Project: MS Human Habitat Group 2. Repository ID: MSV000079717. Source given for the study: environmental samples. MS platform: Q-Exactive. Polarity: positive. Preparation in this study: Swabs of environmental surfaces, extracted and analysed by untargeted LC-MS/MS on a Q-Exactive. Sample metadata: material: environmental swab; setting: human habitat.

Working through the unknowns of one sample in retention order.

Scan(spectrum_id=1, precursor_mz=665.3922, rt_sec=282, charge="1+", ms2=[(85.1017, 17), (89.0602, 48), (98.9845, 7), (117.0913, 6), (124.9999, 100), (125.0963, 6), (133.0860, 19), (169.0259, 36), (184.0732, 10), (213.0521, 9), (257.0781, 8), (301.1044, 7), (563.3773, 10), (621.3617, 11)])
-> Fragments with one fitting formula: 125.0963 C8H13O+, 117.0913 C6H13O2+, 89.0602 C4H9O2+, 85.1017 C6H13+. Possible markers: 89.0602 (polyethylene glycol unit). No confident formula. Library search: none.

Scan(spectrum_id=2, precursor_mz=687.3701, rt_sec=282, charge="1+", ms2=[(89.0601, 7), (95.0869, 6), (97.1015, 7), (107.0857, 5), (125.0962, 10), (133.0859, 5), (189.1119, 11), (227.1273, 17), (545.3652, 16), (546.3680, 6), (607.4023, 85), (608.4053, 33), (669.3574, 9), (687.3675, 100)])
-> Fragments with one fitting formula: 125.0962 C8H13O+, 107.0857 C8H11+, 97.1015 C7H13+, 89.0601 C4H9O2+. Ranked ion formulas (unconfirmed): C40H56NaO6S+ 0.08. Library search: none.

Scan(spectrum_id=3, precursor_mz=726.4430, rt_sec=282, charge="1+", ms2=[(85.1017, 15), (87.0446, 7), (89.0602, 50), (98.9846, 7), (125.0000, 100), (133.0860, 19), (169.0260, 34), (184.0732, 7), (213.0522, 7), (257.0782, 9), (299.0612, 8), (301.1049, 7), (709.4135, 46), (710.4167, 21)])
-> Fragments with one fitting formula: 89.0602 C4H9O2+, 87.0446 C4H7O2+, 85.1017 C6H13+. Possible markers: 89.0602 (polyethylene glycol unit). Ranked ion formulas (unconfirmed): C36H65NNaO12+ 0.14. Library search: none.

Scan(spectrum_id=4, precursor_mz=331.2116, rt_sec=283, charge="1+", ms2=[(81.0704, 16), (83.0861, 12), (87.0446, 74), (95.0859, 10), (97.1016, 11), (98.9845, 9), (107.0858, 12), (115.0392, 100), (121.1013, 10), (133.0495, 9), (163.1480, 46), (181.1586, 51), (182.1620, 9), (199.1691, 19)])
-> Ion C17H31O6+, likely [M+H]+ of C17H30O6; structure open. Confidence 0.81.
Annotated peaks: 199.1691: C12H23O2+ | 181.1586: C12H21O+ | 163.1480: C12H19+ | 133.0495: C5H9O4+ | 121.1013: C9H13+ | 115.0392: C5H7O3+ | 107.0858: C8H11+ | 97.1016: C7H13+ | 95.0859: C7H11+ | 87.0446: C4H7O2+ | 83.0861: C6H11+ | 81.0704: C6H9+

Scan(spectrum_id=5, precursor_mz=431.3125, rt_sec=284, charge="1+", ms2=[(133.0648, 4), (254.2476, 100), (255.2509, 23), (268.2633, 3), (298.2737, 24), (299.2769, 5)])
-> Ion formula probably C22H43N2O6+. This spectrum alone may not be enough to confirm it. Confidence 0.61.
Ranked candidates for C22H42N2O6 [M+H]+: N-3-hydroxy-13-methyl-hexadecanoyl glycyl-serine, CC(C)CCCCCCCCCCCC(O)CC(=O)NCC(=O)NC(CO)C(=O)O, p=0.06 | CCCCCCCCCCCCCCC(O)CC(=O)NCC(=O)NC(CO)C(=O)O (in silico), p=0.04 | something else, p=0.90
Annotated peaks: 298.2737: C18H36NO2+ | 254.2476: C16H32NO+

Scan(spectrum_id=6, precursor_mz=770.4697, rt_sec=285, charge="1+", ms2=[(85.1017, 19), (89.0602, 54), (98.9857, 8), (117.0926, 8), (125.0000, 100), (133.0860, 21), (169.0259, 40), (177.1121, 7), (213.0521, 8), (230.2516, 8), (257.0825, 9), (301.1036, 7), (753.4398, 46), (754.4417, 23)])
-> Fragments with one fitting formula: 89.0602 C4H9O2+, 85.1017 C6H13+. Possible markers: 89.0602 (polyethylene glycol unit). No confident formula. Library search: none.

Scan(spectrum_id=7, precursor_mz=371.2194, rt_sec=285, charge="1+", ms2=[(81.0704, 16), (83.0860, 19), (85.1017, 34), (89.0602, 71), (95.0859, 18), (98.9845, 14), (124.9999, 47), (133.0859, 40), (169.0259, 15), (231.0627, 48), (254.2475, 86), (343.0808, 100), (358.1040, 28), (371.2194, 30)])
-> Ion C16H36O7P+, likely [M+H]+ of C16H35O7P; structure open. Confidence 0.80.
Ranked candidates for C16H35O7P [M+H]+: 2-[2-(2-decoxyethoxy)ethoxy]ethyl dihydrogen phosphate, CCCCCCCCCCOCCOCCOCCOP(=O)(O)O (in silico), p=0.21 | something else, p=0.79
Annotated peaks: 371.2194: C16H36O7P+ (precursor) | 231.0627: C6H16O7P+ | 169.0259: C4H10O5P+ | 124.9999: C2H6O4P+ | 98.9845: H4O4P+ | 95.0859: C7H11+ | 89.0602: C4H9O2+ | 85.1017: C6H13+ | 83.0860: C6H11+ | 81.0704: C6H9+

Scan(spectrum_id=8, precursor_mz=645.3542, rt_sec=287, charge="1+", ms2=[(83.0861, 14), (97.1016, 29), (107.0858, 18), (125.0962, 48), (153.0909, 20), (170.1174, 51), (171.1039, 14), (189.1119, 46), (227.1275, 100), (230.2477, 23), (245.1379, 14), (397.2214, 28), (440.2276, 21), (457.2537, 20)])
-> Fragments with one fitting formula: 107.0858 C8H11+, 97.1016 C7H13+, 83.0861 C6H11+. No confident formula. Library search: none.

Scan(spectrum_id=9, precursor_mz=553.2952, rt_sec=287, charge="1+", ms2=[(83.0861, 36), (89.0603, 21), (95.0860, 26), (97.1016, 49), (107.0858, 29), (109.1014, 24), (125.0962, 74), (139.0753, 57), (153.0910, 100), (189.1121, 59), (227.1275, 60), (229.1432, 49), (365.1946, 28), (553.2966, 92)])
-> Fragments with one fitting formula: 125.0962 C8H13O+, 109.1014 C8H13+, 107.0858 C8H11+, 97.1016 C7H13+, 95.0860 C7H11+, 89.0603 C4H9O2+, 83.0861 C6H11+. Possible markers: 89.0603 (polyethylene glycol unit). Ranked ion formulas (unconfirmed): C24H45N2O12+ 0.13. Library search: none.

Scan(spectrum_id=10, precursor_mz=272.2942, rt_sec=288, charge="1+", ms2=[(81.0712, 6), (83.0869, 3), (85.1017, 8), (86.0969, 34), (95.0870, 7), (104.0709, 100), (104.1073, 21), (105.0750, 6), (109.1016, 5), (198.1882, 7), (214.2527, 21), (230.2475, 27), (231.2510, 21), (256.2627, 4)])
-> Neutral losses: C3H6 to 230.2475. Fragments with one fitting formula: 104.1073 C5H14NO+, 86.0969 C5H12N+, 85.1017 C6H13+. Possible markers: 104.1073 (choline), 86.0969 (leucine or isoleucine immonium). No confident formula. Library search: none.

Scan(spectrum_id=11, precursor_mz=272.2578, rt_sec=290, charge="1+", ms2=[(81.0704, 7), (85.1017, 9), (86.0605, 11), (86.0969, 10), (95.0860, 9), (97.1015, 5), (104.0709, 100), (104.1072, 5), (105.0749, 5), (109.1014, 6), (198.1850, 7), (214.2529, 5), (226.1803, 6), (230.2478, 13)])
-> Neutral losses: C2H2O to 230.2478. Ranked ion formulas (unconfirmed): C16H34NO2+ 0.72. Top candidate: [M+H]+ of C16H33NO2. Assuming C16H34NO2+: fragment formulas: 230.2478 C14H32NO+, 214.2529 C14H32N+, 198.1850 C12H24NO+, 109.1014 C8H13+, 104.1072 C5H14NO+, 104.0709 C4H10NO2+, 97.1015 C7H13+, 95.0860 C7H11+, 86.0969 C5H12N+, 86.0605 C4H8NO+, 85.1017 C6H13+, 81.0704 C6H9+. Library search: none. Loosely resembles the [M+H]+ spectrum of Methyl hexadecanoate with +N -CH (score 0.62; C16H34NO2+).

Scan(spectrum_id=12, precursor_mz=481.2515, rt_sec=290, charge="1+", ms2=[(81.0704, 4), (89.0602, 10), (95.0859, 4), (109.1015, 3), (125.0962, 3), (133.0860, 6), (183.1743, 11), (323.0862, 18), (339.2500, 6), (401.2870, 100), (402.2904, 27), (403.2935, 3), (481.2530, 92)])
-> [M+Na]+ of C20H43O9P; a weak lead is CCCCCCCCCCOCCOCCOCCOCCOCCOP(=O)(O)O or something close to it. Likely class: Organic phosphoric acids and derivatives. Confidence 0.61.
Ranked candidates for C20H43O9P [M+Na]+: CCCCCCCCCCOCCOCCOCCOCCOCCOP(=O)(O)O, p=0.61 | something else, p=0.39
Annotated peaks: 481.2530: C20H43NaO9P+ (precursor) | 401.2870: C20H42NaO6+ | 339.2500: C18H36NaO4+ | 323.0862: C10H21NaO8P+ | 183.1743: C12H23O+ | 89.0602: C4H9O2+

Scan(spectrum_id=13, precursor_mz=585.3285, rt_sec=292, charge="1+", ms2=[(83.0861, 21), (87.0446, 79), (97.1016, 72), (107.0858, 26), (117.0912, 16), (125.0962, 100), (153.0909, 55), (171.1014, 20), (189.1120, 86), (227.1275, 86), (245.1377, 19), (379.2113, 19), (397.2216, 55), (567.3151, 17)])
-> Ion formula probably C30H49O11+.
Annotated peaks: 567.3151: C30H47O10+ | 397.2216: C21H33O7+ | 379.2113: C21H31O6+ | 245.1377: C12H21O5+ | 227.1275: C12H19O4+ | 189.1120: C9H17O4+ | 171.1014: C9H15O3+ | 153.0909: C9H13O2+ | 125.0962: C8H13O+ | 117.0912: C6H13O2+ | 107.0858: C8H11+ | 97.1016: C7H13+ | 87.0446: C4H7O2+ | 83.0861: C6H11+

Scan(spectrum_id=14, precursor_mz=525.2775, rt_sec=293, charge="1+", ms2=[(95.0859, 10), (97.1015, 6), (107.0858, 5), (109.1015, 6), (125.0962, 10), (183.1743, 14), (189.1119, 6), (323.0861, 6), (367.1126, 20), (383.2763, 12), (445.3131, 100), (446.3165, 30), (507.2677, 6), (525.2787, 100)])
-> [M+Na]+ of C22H47O10P; a weak lead is CCCCCCCCCCOCCOCCOCCOCCOCCOCCOP(=O)(O)O or something close to it. Confidence 0.60.
Ranked candidates for C22H47O10P [M+Na]+: CCCCCCCCCCOCCOCCOCCOCCOCCOCCOP(=O)(O)O, p=0.60 | something else, p=0.40
Annotated peaks: 525.2787: C22H47NaO10P+ (precursor) | 507.2677: C22H45NaO9P+ | 445.3131: C22H46NaO7+ | 383.2763: C20H40NaO5+ | 367.1126: C12H25NaO9P+ | 323.0861: C10H21NaO8P+ | 189.1119: C9H17O4+ | 183.1743: C12H23O+ | 125.0962: C8H13O+ | 109.1015: C8H13+ | 107.0858: C8H11+ | 97.1015: C7H13+ | 95.0859: C7H11+

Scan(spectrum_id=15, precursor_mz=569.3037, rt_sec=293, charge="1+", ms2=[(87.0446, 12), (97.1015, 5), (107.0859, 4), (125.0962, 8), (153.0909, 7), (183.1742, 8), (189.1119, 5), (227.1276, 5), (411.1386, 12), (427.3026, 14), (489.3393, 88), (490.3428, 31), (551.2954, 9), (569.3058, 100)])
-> Ion formula probably C24H51NaO11P+. Confidence 0.70.
Ranked candidates for C24H51O11P [M+Na]+: CCCCCCCCCCOCCOCCOCCOCCOCCOCCOCCOP(=O)(O)O (in silico), p=0.16 | something else, p=0.84
Annotated peaks: 569.3058: C24H51NaO11P+ (precursor) | 551.2954: C24H49NaO10P+ | 489.3393: C24H50NaO8+ | 427.3026: C22H44NaO6+ | 411.1386: C14H29NaO10P+ | 227.1276: C12H19O4+ | 189.1119: C9H17O4+ | 183.1742: C12H23O+ | 153.0909: C9H13O2+ | 125.0962: C8H13O+ | 107.0859: C8H11+ | 97.1015: C7H13+ | 87.0446: C4H7O2+
